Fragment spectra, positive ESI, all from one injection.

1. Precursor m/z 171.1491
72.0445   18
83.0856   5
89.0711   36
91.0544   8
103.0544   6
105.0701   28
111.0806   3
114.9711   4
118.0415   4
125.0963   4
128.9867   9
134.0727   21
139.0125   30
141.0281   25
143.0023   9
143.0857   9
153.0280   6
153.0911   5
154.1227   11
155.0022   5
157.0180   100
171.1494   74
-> Likely formula C9H18N2O ([M+H]+, ion C9H19N2O+). Retention time: 11.4 min.

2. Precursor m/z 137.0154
91.0543   5
101.0387   2
102.0465   64 (C8H6+•)
119.0493   8
129.0448   17
137.0154   100 (precursor)
-> Best ion formula, uncertain: C8H6Cl+. Confidence 0.50. Retention time: 11.4 min.

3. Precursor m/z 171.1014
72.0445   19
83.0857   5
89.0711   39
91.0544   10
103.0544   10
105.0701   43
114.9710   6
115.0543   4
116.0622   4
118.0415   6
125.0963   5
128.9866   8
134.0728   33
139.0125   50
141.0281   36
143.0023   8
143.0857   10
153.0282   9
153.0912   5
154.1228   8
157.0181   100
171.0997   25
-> Best ion formula, uncertain: C9H15O3+. Retention time: 11.4 min.

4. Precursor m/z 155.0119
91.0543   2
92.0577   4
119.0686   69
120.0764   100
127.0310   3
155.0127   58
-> Probably not a sample metabolite as such: iron adduct ion, FeCH11N2O3+. A better scan would help confirm this. Confidence 0.95. Retention time: 11.5 min.

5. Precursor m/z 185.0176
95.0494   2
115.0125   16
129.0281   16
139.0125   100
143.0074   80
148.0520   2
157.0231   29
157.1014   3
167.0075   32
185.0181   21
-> Best ion formula, uncertain: C9H8ClO2+. What was isolated is the M+2 isotope of that ion. Retention time: 11.5 min.

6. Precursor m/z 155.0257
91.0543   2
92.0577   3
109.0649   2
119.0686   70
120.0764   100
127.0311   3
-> Best ion formula, uncertain: C8H8ClO+. May be an in-source fragment. Retention time: 11.5 min.

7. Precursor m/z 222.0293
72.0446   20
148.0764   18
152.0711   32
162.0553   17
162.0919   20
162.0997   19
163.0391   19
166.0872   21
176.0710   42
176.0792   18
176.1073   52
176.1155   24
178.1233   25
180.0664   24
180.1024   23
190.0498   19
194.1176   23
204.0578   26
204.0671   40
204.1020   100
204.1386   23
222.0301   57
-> Ion formula C9H10ClNNaO2+; adduct and structure open. This ion alone may not settle the call. Retention time: 11.5 min.

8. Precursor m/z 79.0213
61.0109   22 (C2H5S+ (loss of H2O))
62.0187   5
62.9901   2
63.9979   63
79.0213   100 (precursor)
-> Best structure, with high confidence: Dimethyl sulfoxide, C[S+](C)[O-] (C2H6OS, [M+H]+). Confidence 0.90. Retention time: 11.5 min.
Structure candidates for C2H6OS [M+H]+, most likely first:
Dimethyl sulfoxide, C[S+](C)[O-] 0.90
none of these 0.10

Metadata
MS platform: Q Exactive HF
Study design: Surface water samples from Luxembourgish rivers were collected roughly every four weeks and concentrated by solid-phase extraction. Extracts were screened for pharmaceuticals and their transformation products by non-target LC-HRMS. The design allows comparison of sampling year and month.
Method: LC-HRMS Q Exactive HF, positive mode
Material: river surface water
Extract: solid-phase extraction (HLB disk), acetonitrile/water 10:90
Setting: river, Luxembourg monitoring
Study: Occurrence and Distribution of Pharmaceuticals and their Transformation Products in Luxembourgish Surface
